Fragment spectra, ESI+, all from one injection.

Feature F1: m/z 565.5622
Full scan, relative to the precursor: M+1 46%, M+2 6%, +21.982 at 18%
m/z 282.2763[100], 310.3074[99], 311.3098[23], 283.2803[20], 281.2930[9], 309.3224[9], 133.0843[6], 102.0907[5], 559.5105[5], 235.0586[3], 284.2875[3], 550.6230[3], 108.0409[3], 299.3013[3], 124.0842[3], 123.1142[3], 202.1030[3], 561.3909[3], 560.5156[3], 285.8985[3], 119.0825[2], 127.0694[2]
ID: [M+H]+ of C36H72N2O2; a weak lead is N-[2-(hexadecanoylamino)ethyl]octadecanamide, CCCCCCCCCCCCCCCCCC(=O)NCCNC(=O)CCCCCCCCCCCCCCC or something close to it. Class: Fatty Acyls. Estimated probability 0.64. Eluted at 22.0 min. Collision energy 43.
Annotated peaks: 102.0907 C5H12NO+; 281.2930 C18H37N2+; 282.2763 C18H36NO+; 309.3224 C20H41N2+; 310.3074 C20H40NO+
Structure candidates for C36H72N2O2 [M+H]+, most likely first: 0.64 N-[2-(hexadecanoylamino)ethyl]octadecanamide, CCCCCCCCCCCCCCCCCC(=O)NCCNC(=O)CCCCCCCCCCCCCCC; 0.36 none of these

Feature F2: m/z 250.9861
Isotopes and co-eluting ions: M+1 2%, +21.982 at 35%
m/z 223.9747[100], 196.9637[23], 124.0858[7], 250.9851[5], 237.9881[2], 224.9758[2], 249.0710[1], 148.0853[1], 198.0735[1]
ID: Likely inorganic or metal-containing ion. Estimated probability 0.80. Eluted at 22.0 min. Collision energy 18.

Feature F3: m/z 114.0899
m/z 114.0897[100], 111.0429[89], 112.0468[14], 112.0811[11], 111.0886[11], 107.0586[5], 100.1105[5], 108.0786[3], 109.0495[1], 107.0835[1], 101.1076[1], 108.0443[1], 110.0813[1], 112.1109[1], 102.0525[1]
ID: Ion formula probably C6H12NO+. May be an in-source fragment. Eluted at 22.1 min. Collision energy 7.

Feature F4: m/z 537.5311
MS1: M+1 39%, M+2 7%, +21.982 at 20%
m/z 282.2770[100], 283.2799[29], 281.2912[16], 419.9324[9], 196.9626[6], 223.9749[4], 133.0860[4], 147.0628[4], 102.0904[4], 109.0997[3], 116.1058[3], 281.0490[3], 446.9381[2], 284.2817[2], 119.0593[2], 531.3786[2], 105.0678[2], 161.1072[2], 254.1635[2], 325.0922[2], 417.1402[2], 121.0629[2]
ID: [M+H]+ of C34H68N2O2; a weak lead is N-[2-(hexadecanoylamino)ethyl]hexadecanamide, CCCCCCCCCCCCCCCC(=O)NCCNC(=O)CCCCCCCCCCCCCCC or something close to it. This scan alone may not settle the call. Estimated probability 0.62. Eluted at 22.0 min. Collision energy 41.
Annotated peaks: 281.2912 C18H37N2+; 282.2770 C18H36NO+
Structure candidates for C34H68N2O2 [M+H]+, most likely first: 0.62 N-[2-(hexadecanoylamino)ethyl]hexadecanamide, CCCCCCCCCCCCCCCC(=O)NCCNC(=O)CCCCCCCCCCCCCCC; 0.38 none of these

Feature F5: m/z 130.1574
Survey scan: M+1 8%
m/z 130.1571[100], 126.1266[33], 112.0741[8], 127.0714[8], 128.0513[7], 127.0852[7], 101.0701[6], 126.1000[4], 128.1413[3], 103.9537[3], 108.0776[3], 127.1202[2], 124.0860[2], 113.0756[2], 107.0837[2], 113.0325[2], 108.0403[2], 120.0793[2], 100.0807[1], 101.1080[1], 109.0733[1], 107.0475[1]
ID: No annotation. Eluted at 21.9 min. Collision energy 8.

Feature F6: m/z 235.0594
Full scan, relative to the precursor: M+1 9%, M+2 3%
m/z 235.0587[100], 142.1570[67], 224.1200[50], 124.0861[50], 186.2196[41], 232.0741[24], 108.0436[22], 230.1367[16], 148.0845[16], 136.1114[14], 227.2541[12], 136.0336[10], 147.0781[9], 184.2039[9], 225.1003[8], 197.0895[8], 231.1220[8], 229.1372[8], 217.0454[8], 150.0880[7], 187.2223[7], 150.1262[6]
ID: No confident match or formula. Eluted at 22.0 min. Collision energy 16.

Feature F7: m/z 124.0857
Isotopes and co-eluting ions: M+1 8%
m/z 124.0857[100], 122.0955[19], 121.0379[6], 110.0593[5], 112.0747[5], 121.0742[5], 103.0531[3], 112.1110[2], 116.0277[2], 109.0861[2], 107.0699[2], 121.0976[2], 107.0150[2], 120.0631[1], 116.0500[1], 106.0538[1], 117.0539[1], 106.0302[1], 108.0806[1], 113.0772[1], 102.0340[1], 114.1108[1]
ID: Ion formula probably C6H10N3+. Another ion of the same compound would help confirm this. Eluted at 22.0 min. Collision energy 7.

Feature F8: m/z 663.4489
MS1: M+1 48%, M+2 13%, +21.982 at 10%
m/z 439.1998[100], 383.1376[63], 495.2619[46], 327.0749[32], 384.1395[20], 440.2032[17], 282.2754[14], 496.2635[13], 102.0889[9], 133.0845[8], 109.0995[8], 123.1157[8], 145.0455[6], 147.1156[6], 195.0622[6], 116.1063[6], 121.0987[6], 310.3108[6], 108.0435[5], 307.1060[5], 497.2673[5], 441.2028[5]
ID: [M+H]+ of C42H63O4P; a weak lead is Tris(2,4-di-tert-butylphenyl)phosphate, CC(C)(C)c1ccc(OP(=O)(Oc2ccc(C(C)(C)C)cc2C(C)(C)C)Oc2ccc(C(C)(C)C)cc2C(C)(C)C)c(C(C)(C)C)c1 or something close to it. Estimated probability 0.70. Eluted at 22.0 min. Collision energy 51.
Annotated peaks: 109.0995 C8H13+; 123.1157 C9H15+; 147.1156 C11H15+; 307.1060 C16H20O4P+; 327.0749 C18H16O4P+; 383.1376 C22H24O4P+; 439.1998 C26H32O4P+; 495.2619 C30H40O4P+
Structure candidates for C42H63O4P [M+H]+, most likely first: 0.39 Tris(2,4-di-tert-butylphenyl)phosphate, CC(C)(C)c1ccc(OP(=O)(Oc2ccc(C(C)(C)C)cc2C(C)(C)C)Oc2ccc(C(C)(C)C)cc2C(C)(C)C)c(C(C)(C)C)c1; 0.61 none of these

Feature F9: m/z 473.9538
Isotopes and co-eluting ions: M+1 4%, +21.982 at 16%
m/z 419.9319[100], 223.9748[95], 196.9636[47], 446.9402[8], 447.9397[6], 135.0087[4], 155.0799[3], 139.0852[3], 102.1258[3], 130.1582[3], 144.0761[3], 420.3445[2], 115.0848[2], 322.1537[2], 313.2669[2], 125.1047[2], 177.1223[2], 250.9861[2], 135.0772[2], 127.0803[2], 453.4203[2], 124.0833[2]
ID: Likely inorganic or metal-containing ion. Estimated probability 0.80. Eluted at 22.0 min. Collision energy 35.

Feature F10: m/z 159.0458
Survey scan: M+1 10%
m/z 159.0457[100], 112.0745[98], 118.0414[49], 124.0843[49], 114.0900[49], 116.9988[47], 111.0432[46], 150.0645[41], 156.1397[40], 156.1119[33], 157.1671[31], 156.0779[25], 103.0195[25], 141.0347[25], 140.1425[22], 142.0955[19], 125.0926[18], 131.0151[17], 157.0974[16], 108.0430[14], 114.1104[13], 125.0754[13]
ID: Neutral losses: H2O to 141.0347, C2H4 to 131.0151, C3H6 to 116.9988, CH4S to 111.0432. Eluted at 21.9 min. Collision energy 10.

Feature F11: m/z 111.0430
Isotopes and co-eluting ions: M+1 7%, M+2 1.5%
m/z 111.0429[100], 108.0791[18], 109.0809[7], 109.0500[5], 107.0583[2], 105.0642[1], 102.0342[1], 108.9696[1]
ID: Not annotated. Eluted at 22.1 min. Collision energy 6.

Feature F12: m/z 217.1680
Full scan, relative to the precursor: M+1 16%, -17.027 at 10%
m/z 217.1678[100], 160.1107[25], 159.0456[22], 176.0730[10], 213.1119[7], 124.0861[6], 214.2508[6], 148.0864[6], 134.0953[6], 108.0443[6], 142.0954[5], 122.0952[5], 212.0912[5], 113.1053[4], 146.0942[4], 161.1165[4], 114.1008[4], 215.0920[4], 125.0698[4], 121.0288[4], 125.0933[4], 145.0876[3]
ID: Small ions: 160.1107 C11H14N+, 134.0953 C9H12N+, 122.0952 C8H12N+. Eluted at 22.1 min. Collision energy 15.

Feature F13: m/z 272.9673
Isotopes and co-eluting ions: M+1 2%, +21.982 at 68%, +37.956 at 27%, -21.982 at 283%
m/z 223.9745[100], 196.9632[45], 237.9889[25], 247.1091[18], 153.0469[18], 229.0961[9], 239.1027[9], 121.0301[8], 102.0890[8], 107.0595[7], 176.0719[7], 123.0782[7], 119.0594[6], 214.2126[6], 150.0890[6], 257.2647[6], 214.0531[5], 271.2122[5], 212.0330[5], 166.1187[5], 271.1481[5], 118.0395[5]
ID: No confident match or formula. Eluted at 22.0 min. Collision energy 19.

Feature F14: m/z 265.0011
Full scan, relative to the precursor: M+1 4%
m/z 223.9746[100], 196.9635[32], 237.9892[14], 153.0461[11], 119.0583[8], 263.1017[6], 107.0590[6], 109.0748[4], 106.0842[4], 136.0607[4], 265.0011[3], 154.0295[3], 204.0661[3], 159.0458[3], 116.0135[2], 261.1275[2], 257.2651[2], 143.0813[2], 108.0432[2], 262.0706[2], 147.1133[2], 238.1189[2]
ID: Neutral losses: HCN to 237.9892. Eluted at 22.0 min. Collision energy 19.

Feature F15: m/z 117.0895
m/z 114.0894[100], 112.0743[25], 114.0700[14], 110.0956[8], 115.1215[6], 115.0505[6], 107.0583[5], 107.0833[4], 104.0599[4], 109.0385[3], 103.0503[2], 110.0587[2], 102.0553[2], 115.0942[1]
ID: Not annotated. Eluted at 22.0 min. Collision energy 6.9.

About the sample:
Sample origin: Homo sapiens
Instrument: Agilent 6550 QTOF
Material: follicular fluid
Clinical group: unexplained infertility
Method: HILIC positive mode
This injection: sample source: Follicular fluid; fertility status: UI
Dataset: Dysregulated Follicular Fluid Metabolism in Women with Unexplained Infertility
